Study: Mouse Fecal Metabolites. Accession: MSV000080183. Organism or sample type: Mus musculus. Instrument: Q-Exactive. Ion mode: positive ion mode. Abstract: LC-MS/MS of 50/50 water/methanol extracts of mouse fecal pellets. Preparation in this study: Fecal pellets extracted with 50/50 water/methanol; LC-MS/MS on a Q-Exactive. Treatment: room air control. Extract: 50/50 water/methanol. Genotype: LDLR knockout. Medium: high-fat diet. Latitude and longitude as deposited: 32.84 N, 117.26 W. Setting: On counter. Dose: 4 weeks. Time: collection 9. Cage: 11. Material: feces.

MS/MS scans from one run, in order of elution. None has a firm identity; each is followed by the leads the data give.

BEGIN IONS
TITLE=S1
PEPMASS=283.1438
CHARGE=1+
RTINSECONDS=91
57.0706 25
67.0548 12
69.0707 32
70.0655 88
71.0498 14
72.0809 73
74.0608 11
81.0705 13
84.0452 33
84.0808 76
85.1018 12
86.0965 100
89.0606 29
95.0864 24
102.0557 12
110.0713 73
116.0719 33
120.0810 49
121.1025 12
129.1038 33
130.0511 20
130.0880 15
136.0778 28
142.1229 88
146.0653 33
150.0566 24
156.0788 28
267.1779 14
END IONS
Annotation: Tentative composition C17H19N2O2+. (p = 0.81).
Peak formulas, by exact mass: 120.0810 C8H10N+ | 102.0557 C4H8NO2+ | 95.0864 C7H11+ | 86.0965 C5H12N+ | 85.1018 C6H13+ | 84.0808 C5H10N+ | 84.0452 C4H6NO+ | 81.0705 C6H9+ | 74.0608 C3H8NO+ | 72.0809 C4H10N+ | 71.0498 C4H7O+ | 70.0655 C4H8N+ | 69.0707 C5H9+ | 67.0548 C5H7+ | 57.0706 C4H9+

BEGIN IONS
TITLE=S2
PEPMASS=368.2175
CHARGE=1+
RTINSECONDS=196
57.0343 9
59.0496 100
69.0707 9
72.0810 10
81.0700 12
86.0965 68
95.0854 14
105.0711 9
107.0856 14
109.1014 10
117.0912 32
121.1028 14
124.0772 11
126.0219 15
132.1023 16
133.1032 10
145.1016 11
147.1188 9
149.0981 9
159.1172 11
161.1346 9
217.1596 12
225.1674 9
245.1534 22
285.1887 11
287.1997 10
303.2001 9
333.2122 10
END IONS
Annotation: By mass alone: 159.1172 C12H15+, 145.1016 C11H13+, 109.1014 C8H13+, 107.0856 C8H11+, 95.0854 C7H11+, 86.0965 C5H12N+, 81.0700 C6H9+, 72.0810 C4H10N+, 69.0707 C5H9+, 59.0496 C3H7O+, 57.0343 C3H5O+. Tentative formulas, best first: C18H30N3O5+ (score 0.21, explains 80%).

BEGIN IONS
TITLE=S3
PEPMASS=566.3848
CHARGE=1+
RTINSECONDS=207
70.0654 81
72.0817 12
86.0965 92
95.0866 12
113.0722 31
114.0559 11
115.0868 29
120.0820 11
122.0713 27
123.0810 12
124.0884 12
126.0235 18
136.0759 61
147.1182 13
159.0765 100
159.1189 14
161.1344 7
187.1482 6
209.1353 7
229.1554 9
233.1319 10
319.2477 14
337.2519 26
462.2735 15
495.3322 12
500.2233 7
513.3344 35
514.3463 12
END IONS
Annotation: Ion C30H52N3O7+, likely [M+H]+ of C30H51N3O7; structure open. Likely class: Steroids and steroid derivatives. (p = 0.77).
Peak formulas, by exact mass: 514.3463 C26H48N3O7+ | 513.3344 C30H45N2O5+ | 495.3322 C28H47O7+ | 462.2735 C25H38N2O6+• | 319.2477 C17H35O5+ | 233.1319 C18H17+ | 229.1554 C11H21N2O3+ | 187.1482 C14H19+ | 159.0765 C6H11N2O3+ | 136.0759 C8H10NO+ | 123.0810 C8H11O+ | 122.0713 C6H8N3+ | 115.0868 C5H11N2O+ | 114.0559 C5H8NO2+ | 95.0866 C7H11+ | 86.0965 C5H12N+ | 72.0817 C4H10N+ | 70.0654 C4H8N+
Candidates for C30H51N3O7 [M+H]+, with the chance of each: Citrulline-gMCA, CC(CCC(=O)NC(CCCNC(N)=O)C(=O)O)C1CCC2C3C(O)C(O)C4CC(O)CCC4(C)C3CCC12C (in silico) 15% | none of these 85%
